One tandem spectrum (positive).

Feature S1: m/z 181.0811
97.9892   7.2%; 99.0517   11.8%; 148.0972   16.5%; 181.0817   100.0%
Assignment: Tentative composition C8H14NaO3+. Another ion of the same compound would help confirm this. Retention 1.7 min.

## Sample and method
MS platform: maXis
Run details: method: reverse phase C18, positive ESI, maXis II; run type: blank
Dataset: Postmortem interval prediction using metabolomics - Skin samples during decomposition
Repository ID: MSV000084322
